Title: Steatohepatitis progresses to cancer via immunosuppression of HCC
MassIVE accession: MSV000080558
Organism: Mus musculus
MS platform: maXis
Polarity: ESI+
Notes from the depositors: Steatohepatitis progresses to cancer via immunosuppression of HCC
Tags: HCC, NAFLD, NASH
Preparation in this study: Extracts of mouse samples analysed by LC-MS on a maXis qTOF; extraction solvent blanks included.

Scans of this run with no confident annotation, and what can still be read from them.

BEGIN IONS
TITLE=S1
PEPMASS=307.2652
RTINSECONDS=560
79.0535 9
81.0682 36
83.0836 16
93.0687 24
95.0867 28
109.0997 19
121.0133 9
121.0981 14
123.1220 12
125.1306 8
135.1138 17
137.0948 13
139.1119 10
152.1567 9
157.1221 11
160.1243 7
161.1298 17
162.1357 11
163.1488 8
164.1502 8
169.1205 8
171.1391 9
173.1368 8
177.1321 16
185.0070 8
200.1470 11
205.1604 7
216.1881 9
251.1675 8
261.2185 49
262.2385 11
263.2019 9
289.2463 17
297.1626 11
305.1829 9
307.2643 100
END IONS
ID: The ion is C20H35O2+. This scan alone may not settle the call. Some main peaks are unassigned, so the spectrum may be mixed.

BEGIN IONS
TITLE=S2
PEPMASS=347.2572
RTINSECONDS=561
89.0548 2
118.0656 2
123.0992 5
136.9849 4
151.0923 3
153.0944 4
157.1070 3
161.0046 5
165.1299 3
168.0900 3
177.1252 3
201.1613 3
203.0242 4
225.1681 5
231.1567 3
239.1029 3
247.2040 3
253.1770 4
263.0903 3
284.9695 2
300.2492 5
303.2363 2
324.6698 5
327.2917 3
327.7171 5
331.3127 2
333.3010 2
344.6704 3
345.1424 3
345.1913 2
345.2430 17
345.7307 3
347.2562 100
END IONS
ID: Best ion formula, uncertain: C22H35O3+. This scan alone may not settle the call.

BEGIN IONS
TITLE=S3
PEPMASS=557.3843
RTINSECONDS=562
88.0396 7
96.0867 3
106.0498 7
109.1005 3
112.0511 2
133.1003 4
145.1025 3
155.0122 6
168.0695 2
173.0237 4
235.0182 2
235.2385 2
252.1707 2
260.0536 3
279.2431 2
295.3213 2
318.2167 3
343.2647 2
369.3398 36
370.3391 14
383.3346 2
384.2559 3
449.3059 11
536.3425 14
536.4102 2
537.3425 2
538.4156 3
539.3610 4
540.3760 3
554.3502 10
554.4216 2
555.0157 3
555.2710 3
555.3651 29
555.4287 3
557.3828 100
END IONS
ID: Fragments with one fitting formula: 133.1003 C10H13+, 109.1005 C8H13+, 106.0498 C3H8NO3+, 88.0396 C3H6NO2+.
